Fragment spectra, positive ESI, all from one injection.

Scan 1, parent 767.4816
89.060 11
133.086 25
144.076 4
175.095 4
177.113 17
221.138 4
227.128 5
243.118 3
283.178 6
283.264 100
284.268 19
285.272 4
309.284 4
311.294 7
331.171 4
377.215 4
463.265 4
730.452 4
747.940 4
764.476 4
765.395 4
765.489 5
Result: Small ions: 89.060 C4H9O2+. No confident formula. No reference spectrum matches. Retention 409 s.

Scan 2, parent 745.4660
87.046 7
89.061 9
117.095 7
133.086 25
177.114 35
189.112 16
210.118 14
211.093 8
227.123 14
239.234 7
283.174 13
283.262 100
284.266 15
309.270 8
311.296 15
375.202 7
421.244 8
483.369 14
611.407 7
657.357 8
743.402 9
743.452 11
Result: Small ions: 89.061 C4H9O2+. No confident formula. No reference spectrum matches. Retention 411 s.

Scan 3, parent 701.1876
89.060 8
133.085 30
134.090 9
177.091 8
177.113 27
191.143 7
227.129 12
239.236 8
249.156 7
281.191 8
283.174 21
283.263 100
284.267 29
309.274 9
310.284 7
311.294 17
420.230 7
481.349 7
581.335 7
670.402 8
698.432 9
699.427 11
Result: Small ions: 89.060 C4H9O2+. No confident formula. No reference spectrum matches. Retention 412 s.

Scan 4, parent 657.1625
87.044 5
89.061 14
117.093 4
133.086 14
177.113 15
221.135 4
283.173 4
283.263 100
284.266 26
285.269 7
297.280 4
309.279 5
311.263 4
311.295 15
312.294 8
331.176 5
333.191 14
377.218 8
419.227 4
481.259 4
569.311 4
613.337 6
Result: Small ions: 89.061 C4H9O2+, 87.044 C4H7O2+. No confident formula. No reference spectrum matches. Retention 413 s.

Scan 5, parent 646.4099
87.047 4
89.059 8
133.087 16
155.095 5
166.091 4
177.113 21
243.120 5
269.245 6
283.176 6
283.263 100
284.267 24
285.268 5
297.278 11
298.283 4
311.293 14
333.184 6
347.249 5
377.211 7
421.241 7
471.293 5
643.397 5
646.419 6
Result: Small ions: 89.059 C4H9O2+. No confident formula. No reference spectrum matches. Retention 413 s.

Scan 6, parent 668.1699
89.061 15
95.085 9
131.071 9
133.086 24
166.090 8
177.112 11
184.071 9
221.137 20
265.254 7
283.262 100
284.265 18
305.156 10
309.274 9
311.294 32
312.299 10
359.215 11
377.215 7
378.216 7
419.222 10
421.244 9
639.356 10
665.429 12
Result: Small ions: 131.071 C6H11O3+, 95.085 C7H11+. No confident formula. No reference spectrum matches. Retention 413 s.

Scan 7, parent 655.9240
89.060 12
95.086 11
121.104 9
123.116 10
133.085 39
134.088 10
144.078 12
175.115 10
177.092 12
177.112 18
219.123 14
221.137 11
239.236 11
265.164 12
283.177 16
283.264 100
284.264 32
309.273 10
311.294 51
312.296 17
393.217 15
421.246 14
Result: Small ions: 95.086 C7H11+, 89.060 C4H9O2+. No confident formula. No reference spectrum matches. Retention 414 s.

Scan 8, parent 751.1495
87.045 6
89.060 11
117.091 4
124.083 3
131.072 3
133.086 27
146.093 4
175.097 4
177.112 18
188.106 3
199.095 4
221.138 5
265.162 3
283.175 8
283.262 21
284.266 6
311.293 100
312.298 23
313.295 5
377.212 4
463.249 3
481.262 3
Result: Small ions: 89.060 C4H9O2+. No confident formula. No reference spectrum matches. Retention 418 s.

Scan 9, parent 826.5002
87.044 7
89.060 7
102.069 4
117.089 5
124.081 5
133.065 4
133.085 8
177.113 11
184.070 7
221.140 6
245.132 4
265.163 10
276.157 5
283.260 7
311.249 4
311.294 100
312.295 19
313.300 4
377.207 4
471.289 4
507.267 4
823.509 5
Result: Small ions: 89.060 C4H9O2+, 87.044 C4H7O2+. No confident formula. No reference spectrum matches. Retention 421 s.

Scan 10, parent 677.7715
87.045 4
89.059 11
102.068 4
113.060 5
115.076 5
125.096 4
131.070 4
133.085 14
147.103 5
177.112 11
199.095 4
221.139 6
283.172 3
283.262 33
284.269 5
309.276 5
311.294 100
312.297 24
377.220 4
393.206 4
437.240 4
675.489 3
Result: Small ions: 115.076 C6H11O2+, 113.060 C6H9O2+, 89.059 C4H9O2+. No confident formula. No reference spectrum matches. Retention 422 s.

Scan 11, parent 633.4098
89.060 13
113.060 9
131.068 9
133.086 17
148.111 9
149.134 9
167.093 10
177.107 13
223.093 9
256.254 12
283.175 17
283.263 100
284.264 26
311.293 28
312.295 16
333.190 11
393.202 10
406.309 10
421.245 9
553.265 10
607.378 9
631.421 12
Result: Small ions: 149.134 C11H17+, 148.111 C10H14N+, 89.060 C4H9O2+. No confident formula. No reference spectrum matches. Retention 423 s.

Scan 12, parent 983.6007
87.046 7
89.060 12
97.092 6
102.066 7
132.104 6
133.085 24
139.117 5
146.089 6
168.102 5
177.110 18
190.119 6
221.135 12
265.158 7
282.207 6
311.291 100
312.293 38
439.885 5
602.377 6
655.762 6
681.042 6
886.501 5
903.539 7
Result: Small ions: 102.066 C3H8N3O+, 89.060 C4H9O2+. No confident formula. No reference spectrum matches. Retention 427 s.

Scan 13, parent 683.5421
87.045 2
89.060 8
102.069 4
117.091 2
124.080 3
133.086 15
144.077 3
177.112 12
188.103 2
221.139 3
283.173 3
283.262 10 C18H35O2+
284.265 4
311.294 100 C20H39O2+
312.297 25
313.299 3
333.189 2
353.265 19 C19H38NaO4+
354.267 3
377.213 2
679.923 3
680.426 3
Result: The ion is C38H76NaO8+. This scan alone may not settle the call. (p = 0.92). Retention 430 s.

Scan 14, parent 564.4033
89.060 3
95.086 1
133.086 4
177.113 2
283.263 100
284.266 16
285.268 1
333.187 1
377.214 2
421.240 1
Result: Formula candidates: C36H54NO4+ (score 0.17, explains 79%). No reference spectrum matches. Retention 437 s.

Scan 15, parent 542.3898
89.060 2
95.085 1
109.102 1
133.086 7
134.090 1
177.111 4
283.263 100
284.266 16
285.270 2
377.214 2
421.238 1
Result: Formula candidates: C26H56NO10+ (score 0.36, explains 62%). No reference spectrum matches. Retention 439 s.

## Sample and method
Species: Homo sapiens
Instrument: maXis
Extract: methanol 100%
Material: face skin swab
Treatment: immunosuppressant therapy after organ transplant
Side: Right
Time: clinic visit
Clinical group: transplant recipients, chronic illness
Method: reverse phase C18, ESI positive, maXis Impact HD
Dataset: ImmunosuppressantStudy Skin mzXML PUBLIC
